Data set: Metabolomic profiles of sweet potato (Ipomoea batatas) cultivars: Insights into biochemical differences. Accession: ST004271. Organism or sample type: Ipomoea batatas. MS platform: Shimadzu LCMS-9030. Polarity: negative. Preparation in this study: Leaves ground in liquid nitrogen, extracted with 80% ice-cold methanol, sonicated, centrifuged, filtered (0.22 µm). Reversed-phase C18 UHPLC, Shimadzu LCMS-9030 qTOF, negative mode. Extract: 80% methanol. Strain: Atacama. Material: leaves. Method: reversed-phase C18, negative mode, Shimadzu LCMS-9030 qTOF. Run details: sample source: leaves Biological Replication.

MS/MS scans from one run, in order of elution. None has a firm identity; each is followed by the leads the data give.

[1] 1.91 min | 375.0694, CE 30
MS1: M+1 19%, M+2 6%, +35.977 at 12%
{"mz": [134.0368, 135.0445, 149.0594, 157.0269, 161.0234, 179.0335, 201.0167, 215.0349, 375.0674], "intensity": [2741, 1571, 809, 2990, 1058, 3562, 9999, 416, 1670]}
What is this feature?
[M+Na-2H]- of C16H18O9; probably Chlorogenic Acid, O=C(C=Cc1ccc(O)c(O)c1)OC1CC(O)(C(=O)O)CC(O)C1O or a near isomer. Another ion of the same compound would help confirm this. Estimated probability 0.78.

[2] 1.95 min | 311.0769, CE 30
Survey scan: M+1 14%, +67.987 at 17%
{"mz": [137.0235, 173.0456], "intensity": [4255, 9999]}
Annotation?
The ion is C14H15O8-. Class: Organooxygen compounds. Estimated probability 1.00.

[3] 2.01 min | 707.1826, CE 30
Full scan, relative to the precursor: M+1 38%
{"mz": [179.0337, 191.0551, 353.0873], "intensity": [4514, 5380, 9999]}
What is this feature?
The ion is C32H35O18-. Estimated probability 1.00.

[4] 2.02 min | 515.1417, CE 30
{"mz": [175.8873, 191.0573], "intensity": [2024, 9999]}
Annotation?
The ion is C22H27O14-. This scan alone may not settle the call.

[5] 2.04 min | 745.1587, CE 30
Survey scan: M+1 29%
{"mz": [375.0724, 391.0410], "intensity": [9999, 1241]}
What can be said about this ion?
Ion formula probably C32H34NaO19-. Another ion of the same compound would help confirm this. Estimated probability 0.77.

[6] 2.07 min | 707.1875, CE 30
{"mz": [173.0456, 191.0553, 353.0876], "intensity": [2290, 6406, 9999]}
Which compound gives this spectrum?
The ion is C32H35O18-. Class: Organooxygen compounds. Estimated probability 0.99.

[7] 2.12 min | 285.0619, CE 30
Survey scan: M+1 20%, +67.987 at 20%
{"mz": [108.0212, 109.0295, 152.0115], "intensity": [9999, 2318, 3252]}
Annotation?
[M-H]- of C12H14O8; a weak lead is O=C(O)c1cc(OC2OCC(O)C(O)C2O)ccc1O or something close to it. Estimated probability 0.52.
Candidates for C12H14O8 [M-H]-, with the chance of each: O=C(O)c1cc(OC2OCC(O)C(O)C2O)ccc1O (0.41) | 2,3-dihydroxybenzoic acid, O=C(O)c1cccc(OC2OCC(O)C(O)C2O)c1O (0.04) | other (0.55)

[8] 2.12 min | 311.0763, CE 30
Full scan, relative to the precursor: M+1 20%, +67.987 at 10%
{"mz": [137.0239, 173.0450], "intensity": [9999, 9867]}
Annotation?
The ion is C14H15O8-. Class: Organooxygen compounds. Estimated probability 1.00.

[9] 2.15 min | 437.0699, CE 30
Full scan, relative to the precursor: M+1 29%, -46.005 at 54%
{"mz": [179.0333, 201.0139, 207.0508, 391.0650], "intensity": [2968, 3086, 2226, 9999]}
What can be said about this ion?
Ion formula probably C17H18NaO12-. Another ion of the same compound would help confirm this. Estimated probability 0.81.

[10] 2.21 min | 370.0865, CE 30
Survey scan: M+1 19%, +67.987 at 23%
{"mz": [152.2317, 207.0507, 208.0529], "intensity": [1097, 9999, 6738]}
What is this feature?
Ion C16H17O10-, likely [M-H]- of C16H18O10; structure open. What was isolated is the M+1 isotope of that ion. Estimated probability 0.93.

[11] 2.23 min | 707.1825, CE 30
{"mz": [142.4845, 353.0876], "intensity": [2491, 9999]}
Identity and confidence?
The ion is C32H35O18-. This scan alone may not settle the call. Estimated probability 0.98.

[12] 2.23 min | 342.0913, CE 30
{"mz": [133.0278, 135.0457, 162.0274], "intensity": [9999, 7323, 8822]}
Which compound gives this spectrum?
The ion is C15H17O9-. What was isolated is the M+1 isotope of that ion.

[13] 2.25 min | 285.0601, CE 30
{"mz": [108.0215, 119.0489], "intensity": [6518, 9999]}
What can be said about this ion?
The ion is C12H13O8-. This scan alone may not settle the call. The spectrum may be mixed.

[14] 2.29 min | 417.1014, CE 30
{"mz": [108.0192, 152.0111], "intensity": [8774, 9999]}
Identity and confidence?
[M-H]- of C17H22O12; a weak lead is O=C(O)c1cc(OC2OCC(O)C(O)C2OC2OCC(O)(CO)C2O)ccc1O or something close to it. Class: Organooxygen compounds. Estimated probability 0.52.
Candidates for C17H22O12 [M-H]-, with the chance of each: O=C(O)c1cc(OC2OCC(O)C(O)C2OC2OCC(O)(CO)C2O)ccc1O (0.30) | other (0.70)

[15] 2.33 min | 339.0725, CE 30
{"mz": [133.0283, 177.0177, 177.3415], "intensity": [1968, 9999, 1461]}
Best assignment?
The ion is C15H15O9-. This scan alone may not settle the call.

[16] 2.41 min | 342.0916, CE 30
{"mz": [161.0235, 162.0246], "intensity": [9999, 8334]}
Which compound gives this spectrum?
[M-H]- of C15H18O9; probably Caffeic acid hexoside, O=C(C=Cc1ccc(O)c(O)c1)OC1OC(CO)C(O)C(O)C1O or a near isomer. What was isolated is the M+1 isotope of that ion. Estimated probability 0.75.

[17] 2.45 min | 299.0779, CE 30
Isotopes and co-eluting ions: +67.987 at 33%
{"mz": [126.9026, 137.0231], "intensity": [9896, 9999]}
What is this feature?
Ion formula probably C13H15O8-. This scan alone may not settle the call.

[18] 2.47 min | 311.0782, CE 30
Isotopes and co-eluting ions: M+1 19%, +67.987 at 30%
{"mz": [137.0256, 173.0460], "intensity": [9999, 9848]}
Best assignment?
Ion formula probably C14H15O8-. Another ion of the same compound would help confirm this.

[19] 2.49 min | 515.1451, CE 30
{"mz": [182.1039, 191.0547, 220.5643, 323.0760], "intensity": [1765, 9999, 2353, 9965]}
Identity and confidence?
Main product ions: 323.0760 C15H15O8-, 191.0547 C7H11O6-. Ion C22H27O14-, likely [M-H]- of C22H28O14; structure open. Estimated probability 0.78.
